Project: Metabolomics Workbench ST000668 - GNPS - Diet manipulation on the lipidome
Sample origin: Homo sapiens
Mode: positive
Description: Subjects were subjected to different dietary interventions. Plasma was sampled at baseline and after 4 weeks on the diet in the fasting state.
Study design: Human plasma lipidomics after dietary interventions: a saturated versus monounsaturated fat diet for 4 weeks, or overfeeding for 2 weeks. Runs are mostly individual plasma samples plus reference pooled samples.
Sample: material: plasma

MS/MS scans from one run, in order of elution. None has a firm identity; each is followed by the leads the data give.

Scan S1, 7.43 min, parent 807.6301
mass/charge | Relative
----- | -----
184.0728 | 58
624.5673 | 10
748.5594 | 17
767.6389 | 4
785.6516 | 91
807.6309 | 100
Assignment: Ion formula probably C45H89N2NaO6P+.

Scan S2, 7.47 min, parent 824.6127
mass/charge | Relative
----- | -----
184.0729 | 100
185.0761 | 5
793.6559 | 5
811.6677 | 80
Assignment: Ion formula probably C47H87NO8P+. Estimated probability 0.79.
Fragment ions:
184.0729 C5H15NO4P+

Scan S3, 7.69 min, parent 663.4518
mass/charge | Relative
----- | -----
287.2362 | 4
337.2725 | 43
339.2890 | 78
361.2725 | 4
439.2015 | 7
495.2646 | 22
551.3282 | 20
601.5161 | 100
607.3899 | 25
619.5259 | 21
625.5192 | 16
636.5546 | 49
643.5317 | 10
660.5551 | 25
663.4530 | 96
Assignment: Ion C42H64O4P+, likely [M+H]+ of C42H63O4P; structure open.

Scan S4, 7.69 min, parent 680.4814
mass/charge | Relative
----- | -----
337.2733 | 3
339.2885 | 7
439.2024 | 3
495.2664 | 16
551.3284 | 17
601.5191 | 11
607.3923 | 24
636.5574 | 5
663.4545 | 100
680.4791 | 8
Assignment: Likely Tris(2,4-di-tert-butylphenyl)phosphate, CC(C)(C)c1ccc(OP(=O)(Oc2ccc(C(C)(C)C)cc2C(C)(C)C)Oc2ccc(C(C)(C)C)cc2C(C)(C)C)c(C(C)(C)C)c1 (C42H63O4P, [M+NH4]+). Estimated probability 0.72.
Fragment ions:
680.4791 C42H67NO4P+ (precursor)
663.4545 C42H64O4P+ (loss of NH3)
607.3923 C38H56O4P+ (loss of C4H11N)
551.3284 C34H48O4P+
495.2664 C30H40O4P+
Candidates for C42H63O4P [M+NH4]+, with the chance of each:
Tris(2,4-di-tert-butylphenyl)phosphate, CC(C)(C)c1ccc(OP(=O)(Oc2ccc(C(C)(C)C)cc2C(C)(C)C)Oc2ccc(C(C)(C)C)cc2C(C)(C)C)c(C(C)(C)C)c1, p=0.72
tris(3,5-ditert-butylphenyl) phosphate, CC(C)(C)c1cc(OP(=O)(Oc2cc(C(C)(C)C)cc(C(C)(C)C)c2)Oc2cc(C(C)(C)C)cc(C(C)(C)C)c2)cc(C(C)(C)C)c1, p=0.04
not listed, p=0.24

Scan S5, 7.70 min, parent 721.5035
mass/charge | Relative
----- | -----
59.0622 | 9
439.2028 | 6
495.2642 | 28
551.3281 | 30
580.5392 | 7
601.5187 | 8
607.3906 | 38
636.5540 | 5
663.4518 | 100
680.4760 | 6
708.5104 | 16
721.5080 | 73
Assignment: Ion formula probably C44H70N2O4P+. This ion alone may not settle the call. Estimated probability 0.62.
Fragment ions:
721.5080 C44H70N2O4P+ (precursor)
680.4760 C42H67NO4P+ (loss of C2H3N)
663.4518 C42H64O4P+ (loss of C2H6N2)
607.3906 C38H56O4P+
551.3281 C34H48O4P+
495.2642 C30H40O4P+
439.2028 C26H32O4P+

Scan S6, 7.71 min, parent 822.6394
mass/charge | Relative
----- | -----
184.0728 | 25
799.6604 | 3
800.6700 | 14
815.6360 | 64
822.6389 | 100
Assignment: The ion is C48H89NO7P+.

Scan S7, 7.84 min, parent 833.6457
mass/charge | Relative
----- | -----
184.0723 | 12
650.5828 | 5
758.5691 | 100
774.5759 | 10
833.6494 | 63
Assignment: A weak lead: SM 42:3;O2, C47H91N2O6P, [M+Na]+. This ion alone may not settle the call. Estimated probability 0.59.
Fragment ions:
833.6494 C47H91N2NaO6P+ (precursor)
774.5759 C44H82NNaO6P+ (loss of C3H9N)

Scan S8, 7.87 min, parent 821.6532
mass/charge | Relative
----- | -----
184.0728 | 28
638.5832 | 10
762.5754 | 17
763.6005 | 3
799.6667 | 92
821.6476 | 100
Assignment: The ion is C46H91N2NaO6P+.

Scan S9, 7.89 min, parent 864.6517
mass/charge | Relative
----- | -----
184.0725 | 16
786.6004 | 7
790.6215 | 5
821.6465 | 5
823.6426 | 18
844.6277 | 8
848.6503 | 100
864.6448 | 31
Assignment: The ion is C50H91NO8P+.

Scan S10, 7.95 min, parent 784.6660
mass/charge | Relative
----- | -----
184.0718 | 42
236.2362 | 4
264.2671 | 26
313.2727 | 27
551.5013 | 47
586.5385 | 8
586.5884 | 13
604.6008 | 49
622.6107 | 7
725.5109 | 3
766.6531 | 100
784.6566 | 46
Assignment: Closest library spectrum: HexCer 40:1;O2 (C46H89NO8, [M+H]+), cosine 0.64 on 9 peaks; too weak to name it. Formula: undetermined. Losses from the precursor: H2O to 766.6531, C6H12O6 to 604.6008.

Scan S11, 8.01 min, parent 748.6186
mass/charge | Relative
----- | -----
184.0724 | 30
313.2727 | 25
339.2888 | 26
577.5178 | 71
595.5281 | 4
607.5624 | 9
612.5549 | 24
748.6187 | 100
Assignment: Ion formula probably C42H87NO7P+. This scan alone may not settle the call. Estimated probability 0.69.
Fragment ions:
748.6187 C42H87NO7P+ (precursor)
607.5624 C39H75O4+
339.2888 C21H39O3+
313.2727 C19H37O3+
184.0724 C5H15NO4P+

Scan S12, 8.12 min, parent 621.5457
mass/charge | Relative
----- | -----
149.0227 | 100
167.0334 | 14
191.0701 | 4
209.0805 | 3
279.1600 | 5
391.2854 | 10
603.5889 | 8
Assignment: Ion C39H73O5+, likely [M+H]+ of C39H72O5; structure open. Likely class: Glycerolipids. Estimated probability 0.76.
Fragment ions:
279.1600 C16H23O4+
167.0334 C8H7O4+
149.0227 C8H5O3+

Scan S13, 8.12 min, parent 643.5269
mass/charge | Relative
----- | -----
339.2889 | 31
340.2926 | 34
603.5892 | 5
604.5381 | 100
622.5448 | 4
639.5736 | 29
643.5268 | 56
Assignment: Ion C39H72NaO5+, likely [M+Na]+ of C39H72O5; structure open. Likely class: Glycerolipids. Estimated probability 0.70.

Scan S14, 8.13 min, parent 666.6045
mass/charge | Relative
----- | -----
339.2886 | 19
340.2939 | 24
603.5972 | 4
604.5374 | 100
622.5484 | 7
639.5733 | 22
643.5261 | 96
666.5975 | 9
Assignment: Ion C41H80NO5+, likely [M+NH4]+ of C41H76O5; structure open.

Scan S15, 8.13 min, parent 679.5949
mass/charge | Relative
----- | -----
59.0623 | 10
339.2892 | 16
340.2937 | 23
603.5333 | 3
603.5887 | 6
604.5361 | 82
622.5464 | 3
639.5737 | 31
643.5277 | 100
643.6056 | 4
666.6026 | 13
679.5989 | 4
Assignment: Reads as inorganic or metal-containing ion. Estimated probability 0.80.

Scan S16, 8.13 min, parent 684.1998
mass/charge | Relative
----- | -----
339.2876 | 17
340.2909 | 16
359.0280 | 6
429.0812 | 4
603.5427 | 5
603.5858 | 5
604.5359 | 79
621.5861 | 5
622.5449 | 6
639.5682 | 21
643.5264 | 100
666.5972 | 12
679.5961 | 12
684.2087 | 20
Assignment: Reads as siloxane background ion. This scan alone may not settle the call. Estimated probability 0.93.

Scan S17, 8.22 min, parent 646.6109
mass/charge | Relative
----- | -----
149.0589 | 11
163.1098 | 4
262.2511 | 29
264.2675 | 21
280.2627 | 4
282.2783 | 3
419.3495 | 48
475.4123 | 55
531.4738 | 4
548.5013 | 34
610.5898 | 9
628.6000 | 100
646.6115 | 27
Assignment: Ion formula probably C42H80NO3+. Estimated probability 0.88.
Fragment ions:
646.6115 C42H80NO3+ (precursor)
628.6000 C42H78NO2+ (loss of H2O)
610.5898 C42H76NO+ (loss of 2 H2O)
548.5013 C35H66NO3+ (loss of C7H14)
531.4738 C35H63O3+
475.4123 C31H55O3+
419.3495 C27H47O3+
264.2675 C18H34N+
262.2511 C18H32N+
149.0589 C9H9O2+

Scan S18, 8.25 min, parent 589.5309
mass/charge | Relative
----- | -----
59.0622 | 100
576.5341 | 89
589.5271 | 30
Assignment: The ion is C37H69N2O3+. This ion alone may not settle the call. Some main peaks are unassigned, so the spectrum may be mixed.

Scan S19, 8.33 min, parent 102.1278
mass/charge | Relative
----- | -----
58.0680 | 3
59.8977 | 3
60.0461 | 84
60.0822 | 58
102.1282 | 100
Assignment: Ion formula probably C6H16N+.
